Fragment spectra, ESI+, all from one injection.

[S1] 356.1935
pic 83.061 / 3
pic 93.045 / 3
pic 110.071 / 100 C5H8N3+
pic 156.077 / 8 C6H10N3O2+
pic 166.098 / 9 C8H12N3O+
pic 195.088 / 6 C8H11N4O2+
pic 219.134 / 4 C9H19N2O4+
pic 239.114 / 23 C10H15N4O3+
pic 338.183 / 27 C15H24N5O4+
pic 356.193 / 14 C15H26N5O5+ precursor
Annotation?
Tentatively CC(C)C(NC(=O)C(NC(=O)C(N)Cc1cnc[nH]1)C(C)O)C(=O)O or a related isomer (C15H25N5O5, [M+H]+). tR 34 s.
Chance of each structure for C15H25N5O5 [M+H]+: 0.30 CC(C)C(NC(=O)C(NC(=O)C(N)Cc1cnc[nH]1)C(C)O)C(=O)O | 0.70 something else

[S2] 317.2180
pic 84.081 / 70 C5H10N+
pic 86.097 / 57 C5H12N+
pic 128.071 / 15 C6H10NO2+
pic 129.102 / 44 C6H13N2O+
pic 130.087 / 69 C6H12NO2+
pic 143.118 / 79 C7H15N2O+
pic 147.077 / 15 C5H11N2O3+
pic 147.113 / 91 C6H15N2O2+
pic 204.135 / 16 C8H18N3O3+
pic 317.219 / 100 C14H29N4O4+ precursor
Identity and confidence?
Tentatively isoleucylglycyllysine, CCC(C)C(N)C(=O)NCC(=O)NC(CCCCN)C(=O)O or a related isomer (C14H28N4O4, [M+H]+). Likely class: Polypeptides. tR 35 s.
Chance of each structure for C14H28N4O4 [M+H]+: 0.09 leucylglycyllysine, CC(C)CC(N)C(=O)NCC(=O)NC(CCCCN)C(=O)O | 0.07 isoleucylglycyllysine, CCC(C)C(N)C(=O)NCC(=O)NC(CCCCN)C(=O)O | 0.04 glycylisoleucyllysine, CCC(C)C(NC(=O)CN)C(=O)NC(CCCCN)C(=O)O | 0.80 something else

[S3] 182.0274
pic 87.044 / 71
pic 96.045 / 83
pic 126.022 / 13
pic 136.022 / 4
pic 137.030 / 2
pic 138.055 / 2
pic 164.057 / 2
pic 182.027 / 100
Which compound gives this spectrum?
Tentative composition C8H8NO2S+. This spectrum alone may not be enough to confirm it. tR 34 s.

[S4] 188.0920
pic 84.045 / 26 C4H6NO+
pic 84.081 / 23 C5H10N+
pic 112.076 / 12 C6H10NO+
pic 114.055 / 68 C5H8NO2+
pic 128.071 / 21 C6H10NO2+
pic 130.086 / 38 C6H12NO2+
pic 142.050 / 100 C6H8NO3+
pic 142.086 / 48 C7H12NO2+
pic 144.102 / 32 C7H14NO2+
pic 188.092 / 27 C8H14NO4+ precursor
Annotation?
Ion C8H14NO4+, likely [M+H]+ of C8H13NO4; structure open. tR 35 s.

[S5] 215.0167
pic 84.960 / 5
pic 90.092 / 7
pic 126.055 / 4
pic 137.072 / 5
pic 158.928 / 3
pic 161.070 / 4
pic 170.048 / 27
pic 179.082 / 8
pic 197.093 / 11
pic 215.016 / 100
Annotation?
Ion formula C6H8NaO7+; adduct and structure open. Another ion of the same compound would help confirm this. tR 31 s.

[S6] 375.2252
pic 84.081 / 55 C5H10N+
pic 86.097 / 52 C5H12N+
pic 129.102 / 53 C6H13N2O+
pic 130.086 / 75 C6H12NO2+
pic 147.113 / 100 C6H15N2O2+
pic 187.107 / 12 C8H15N2O3+
pic 201.124 / 70 C9H17N2O3+
pic 215.139 / 13 C10H19N2O3+
pic 260.197 / 56 C12H26N3O3+
pic 375.224 / 80 C16H31N4O6+ precursor
Which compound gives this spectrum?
Tentatively aspartylisoleucyllysine, CCC(C)C(NC(=O)C(N)CC(=O)O)C(=O)NC(CCCCN)C(=O)O or a related isomer (C16H30N4O6, [M+H]+). tR 36 s.
Chance of each structure for C16H30N4O6 [M+H]+: 0.06 aspartylisoleucyllysine, CCC(C)C(NC(=O)C(N)CC(=O)O)C(=O)NC(CCCCN)C(=O)O | 0.04 aspartylleucyllysine, CC(C)CC(NC(=O)C(N)CC(=O)O)C(=O)NC(CCCCN)C(=O)O | 0.90 something else

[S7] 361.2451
pic 84.081 / 34 C5H10N+
pic 86.097 / 21 C5H12N+
pic 101.071 / 11 C4H9N2O+
pic 129.102 / 24 C6H13N2O+
pic 130.087 / 52 C6H12NO2+
pic 147.113 / 81 C6H15N2O2+
pic 173.092 / 8 C7H13N2O3+
pic 187.144 / 100 C9H19N2O2+
pic 215.140 / 11 C10H19N2O3+
pic 361.245 / 86 C16H33N4O5+ precursor
Which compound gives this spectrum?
Ion C16H33N4O5+, likely [M+H]+ of C16H32N4O5; structure open. Likely class: Polypeptides. tR 34 s.
Chance of each structure for C16H32N4O5 [M+H]+: 0.18 threonylisoleucyllysine, CCC(C)C(NC(=O)C(N)C(C)O)C(=O)NC(CCCCN)C(=O)O | 0.05 threonylleucyllysine, CC(C)CC(NC(=O)C(N)C(C)O)C(=O)NC(CCCCN)C(=O)O | 0.77 something else

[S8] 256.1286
pic 87.044 / 22 C4H7O2+
pic 97.029 / 21 C5H5O2+
pic 101.060 / 32 C5H9O2+
pic 114.055 / 35 C5H8NO2+
pic 126.055 / 42 C6H8NO2+
pic 138.055 / 39 C7H8NO2+
pic 155.082 / 100 C7H11N2O2+
pic 156.066 / 43 C7H10NO3+
pic 167.086 / 16
pic 238.107 / 87
Best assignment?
Tentative composition C11H18N3O4+. This scan alone may not settle the call. tR 36 s.

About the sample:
Source: Mus musculus
Mass spectrometer: Q Exactive
Preparation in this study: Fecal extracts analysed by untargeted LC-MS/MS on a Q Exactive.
This injection: treatment: vehicle; medium: normal chow diet; material: feces
Project: BSH diet mouse fecal QE
Keywords: bile, bile salt hydrolase, diet, fecal
Accession: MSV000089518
